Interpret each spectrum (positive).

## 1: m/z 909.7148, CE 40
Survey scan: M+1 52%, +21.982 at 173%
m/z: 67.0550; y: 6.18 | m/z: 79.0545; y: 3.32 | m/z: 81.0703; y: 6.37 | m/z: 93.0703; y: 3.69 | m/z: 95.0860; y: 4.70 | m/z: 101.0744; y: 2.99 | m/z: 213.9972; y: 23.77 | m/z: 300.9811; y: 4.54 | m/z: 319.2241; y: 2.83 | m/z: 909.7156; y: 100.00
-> Tentative composition C55H98NaO8+. A better scan would help confirm this. tR 11.2 min.

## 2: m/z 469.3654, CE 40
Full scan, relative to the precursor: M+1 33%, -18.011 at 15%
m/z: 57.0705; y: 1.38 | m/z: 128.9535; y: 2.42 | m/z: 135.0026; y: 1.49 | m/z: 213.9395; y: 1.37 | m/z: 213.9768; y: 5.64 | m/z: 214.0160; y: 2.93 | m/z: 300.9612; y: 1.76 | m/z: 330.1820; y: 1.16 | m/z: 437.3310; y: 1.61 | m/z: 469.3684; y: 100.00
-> Small ions: 57.0705 C4H9+. tR 11.2 min.

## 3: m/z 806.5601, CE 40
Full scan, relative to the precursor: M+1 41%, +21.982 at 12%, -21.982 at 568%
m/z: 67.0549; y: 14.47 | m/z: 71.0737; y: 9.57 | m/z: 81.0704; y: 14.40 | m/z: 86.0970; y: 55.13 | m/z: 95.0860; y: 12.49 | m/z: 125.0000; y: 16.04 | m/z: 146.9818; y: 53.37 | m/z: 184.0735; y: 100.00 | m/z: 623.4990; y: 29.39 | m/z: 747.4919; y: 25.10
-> Small ions: 95.0860 C7H11+, 86.0970 C5H12N+, 81.0704 C6H9+, 67.0549 C5H7+. tR 11.2 min.

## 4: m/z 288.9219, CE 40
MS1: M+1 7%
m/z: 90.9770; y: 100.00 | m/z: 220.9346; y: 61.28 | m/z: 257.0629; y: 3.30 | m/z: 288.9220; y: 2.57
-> Likely inorganic or metal-containing ion. A better scan would help confirm this. Estimated probability 0.78. tR 11.2 min.

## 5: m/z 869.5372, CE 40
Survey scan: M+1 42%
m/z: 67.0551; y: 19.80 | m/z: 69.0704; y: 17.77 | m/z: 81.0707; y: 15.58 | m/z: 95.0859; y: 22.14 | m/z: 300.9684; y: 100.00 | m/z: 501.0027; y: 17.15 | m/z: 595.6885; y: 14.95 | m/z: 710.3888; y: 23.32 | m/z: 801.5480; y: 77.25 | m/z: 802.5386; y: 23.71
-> Small ions: 95.0859 C7H11+, 81.0707 C6H9+, 69.0704 C5H9+, 67.0551 C5H7+. tR 11.2 min.

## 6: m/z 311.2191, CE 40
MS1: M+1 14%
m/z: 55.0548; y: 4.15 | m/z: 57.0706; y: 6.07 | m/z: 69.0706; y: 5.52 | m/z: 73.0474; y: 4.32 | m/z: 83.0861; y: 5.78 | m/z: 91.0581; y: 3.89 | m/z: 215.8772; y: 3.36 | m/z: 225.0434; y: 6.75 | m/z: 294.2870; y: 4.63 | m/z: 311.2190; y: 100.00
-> Tentative composition C16H32NaO4+. A better scan would help confirm this. tR 11.2 min.

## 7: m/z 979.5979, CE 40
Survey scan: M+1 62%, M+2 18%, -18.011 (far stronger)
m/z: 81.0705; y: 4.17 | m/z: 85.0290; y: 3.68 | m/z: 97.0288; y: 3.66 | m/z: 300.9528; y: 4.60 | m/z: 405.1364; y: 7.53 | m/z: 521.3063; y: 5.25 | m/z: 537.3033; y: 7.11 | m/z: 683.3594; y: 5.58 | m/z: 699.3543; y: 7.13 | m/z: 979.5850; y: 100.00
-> Small ions: 97.0288 C5H5O2+, 85.0290 C4H5O2+, 81.0705 C6H9+. tR 11.2 min.

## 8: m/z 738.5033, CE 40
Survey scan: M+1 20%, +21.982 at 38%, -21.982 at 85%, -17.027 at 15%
m/z: 57.0705; y: 6.48; label: C4H9+ | m/z: 81.0702; y: 4.84; label: C6H9+ | m/z: 120.9661; y: 8.03 | m/z: 184.0737; y: 6.84 | m/z: 195.0038; y: 8.64; label: C3H9NaO6P+ | m/z: 236.1500; y: 6.76; label: C10H22NO5+ | m/z: 300.9522; y: 4.62 | m/z: 313.2735; y: 24.68; label: C19H37O3+ | m/z: 433.2323; y: 100.00; label: C19H39NaO7P+ | m/z: 434.2347; y: 5.45
-> [M+Na]+ of C39H74NO8P; probably LNAPE 16:0/N-18:2, CCCCCC=CCC=CCCCCCCCC(=O)NCCOP(=O)(O)OCC(O)COC(=O)CCCCCCCCCCCCCCC or a near isomer. Likely class: Glycerophospholipids. Estimated probability 0.74. tR 11.2 min.
Possible structures for C39H74NO8P [M+Na]+ (probability): LNAPE 16:0/N-18:2, CCCCCC=CCC=CCCCCCCCC(=O)NCCOP(=O)(O)OCC(O)COC(=O)CCCCCCCCCCCCCCC (0.74) | not listed (0.26)

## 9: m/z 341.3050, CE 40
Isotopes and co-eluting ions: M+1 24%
m/z: 57.0344; y: 7.95; label: C3H5O+ | m/z: 57.0707; y: 31.20; label: C4H9+ | m/z: 71.0862; y: 21.02; label: C5H11+ | m/z: 85.1017; y: 12.34; label: C6H13+ | m/z: 90.9772; y: 52.64 | m/z: 95.0861; y: 10.38; label: C7H11+ | m/z: 204.9570; y: 13.60 | m/z: 213.8157; y: 14.01 | m/z: 272.9449; y: 15.08 | m/z: 341.3051; y: 100.00; label: C21H41O3+ precursor
-> Ion formula C21H41O3+; adduct and structure open. Likely class: Glycerolipids. Possibly formed in the source. Estimated probability 0.97. tR 11.2 min.

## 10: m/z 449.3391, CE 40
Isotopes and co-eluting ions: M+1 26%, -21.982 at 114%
m/z: 67.0548; y: 4.71; label: C5H7+ | m/z: 81.0704; y: 4.38; label: C6H9+ | m/z: 90.9770; y: 5.91 | m/z: 95.0855; y: 3.73; label: C7H11+ | m/z: 123.0443; y: 17.00; label: C7H7O2+ | m/z: 216.0987; y: 4.01 | m/z: 216.1237; y: 13.60 | m/z: 300.9492; y: 3.35 | m/z: 431.3881; y: 8.40 | m/z: 449.3395; y: 100.00; label: C29H46NaO2+ precursor
-> Ion C29H46NaO2+, likely [M+Na]+ of C29H46O2; structure open. Likely class: Steroids and steroid derivatives. This ion alone may not settle the call. Estimated probability 0.90. tR 11.2 min.

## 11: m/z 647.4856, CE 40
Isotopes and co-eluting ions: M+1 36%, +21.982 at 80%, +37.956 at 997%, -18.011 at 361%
m/z: 57.0707; y: 1.71; label: C4H9+ | m/z: 67.0548; y: 2.08; label: C5H7+ | m/z: 71.9397; y: 2.78 | m/z: 71.9445; y: 1.45 | m/z: 81.0703; y: 1.82; label: C6H9+ | m/z: 95.0860; y: 2.67; label: C7H11+ | m/z: 300.9769; y: 4.02 | m/z: 335.2186; y: 4.56; label: C18H32NaO4+ | m/z: 337.2312; y: 1.43 | m/z: 647.4839; y: 100.00; label: C37H68NaO7+ precursor
-> Tentative composition C37H68NaO7+. This ion alone may not settle the call. Estimated probability 0.75. tR 11.2 min.

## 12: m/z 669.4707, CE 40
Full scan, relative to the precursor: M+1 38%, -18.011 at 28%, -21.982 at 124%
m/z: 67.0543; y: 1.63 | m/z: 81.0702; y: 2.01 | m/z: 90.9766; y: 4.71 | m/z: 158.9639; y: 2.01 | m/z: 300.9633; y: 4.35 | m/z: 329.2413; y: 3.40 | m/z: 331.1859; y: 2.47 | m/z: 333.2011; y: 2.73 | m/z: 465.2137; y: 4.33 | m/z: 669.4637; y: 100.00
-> Small ions: 81.0702 C6H9+, 67.0543 C5H7+. tR 11.2 min.

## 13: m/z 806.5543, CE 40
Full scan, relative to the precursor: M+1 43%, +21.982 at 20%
m/z: 67.0550; y: 5.71; label: C5H7+ | m/z: 71.0737; y: 4.74 | m/z: 81.0705; y: 6.43; label: C6H9+ | m/z: 86.0970; y: 32.54; label: C5H12N+ | m/z: 95.0860; y: 4.87; label: C7H11+ | m/z: 125.0000; y: 16.59; label: C2H6O4P+ | m/z: 146.9818; y: 18.86 | m/z: 184.0735; y: 100.00; label: C5H15NO4P+ | m/z: 623.4993; y: 13.40 | m/z: 747.4908; y: 11.41
-> A weak lead: PC 34:2;O3, C42H80NO11P, [M+H]+. This ion alone may not settle the call. Estimated probability 0.52. tR 11.2 min.

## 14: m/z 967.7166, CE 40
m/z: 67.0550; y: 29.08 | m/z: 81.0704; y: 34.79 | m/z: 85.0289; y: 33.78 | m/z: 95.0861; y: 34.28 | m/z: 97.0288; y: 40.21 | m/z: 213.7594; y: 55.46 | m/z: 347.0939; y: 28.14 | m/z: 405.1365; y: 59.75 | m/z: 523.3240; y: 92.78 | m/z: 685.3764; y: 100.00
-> Small ions: 97.0288 C5H5O2+, 95.0861 C7H11+, 85.0289 C4H5O2+, 81.0704 C6H9+, 67.0550 C5H7+. The spectrum may be mixed. tR 11.2 min.

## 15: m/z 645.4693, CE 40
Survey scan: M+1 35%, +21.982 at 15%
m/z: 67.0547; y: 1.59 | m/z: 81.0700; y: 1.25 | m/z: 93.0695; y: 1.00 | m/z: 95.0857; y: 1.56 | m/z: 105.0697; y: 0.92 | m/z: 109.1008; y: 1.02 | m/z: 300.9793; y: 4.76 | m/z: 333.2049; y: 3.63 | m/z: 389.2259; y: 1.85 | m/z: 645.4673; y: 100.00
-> Small ions: 109.1008 C8H13+, 105.0697 C8H9+, 95.0857 C7H11+, 93.0695 C7H9+, 81.0700 C6H9+, 67.0547 C5H7+. tR 11.2 min.

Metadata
Organism or sample type: Triticum aestivum
Mass spectrometer: Thermo Q Exactive HF-X Orbitrap
Run details: method: positive polarity, C18; extract: 80% methanol; strain: Zhengmai 7698; material: grain; cultivar: ZM7698; chromatography: Reversed phase; Thermo Hypersil GOLD C18 (100 x 2.1mm, 1.9um)
Dataset: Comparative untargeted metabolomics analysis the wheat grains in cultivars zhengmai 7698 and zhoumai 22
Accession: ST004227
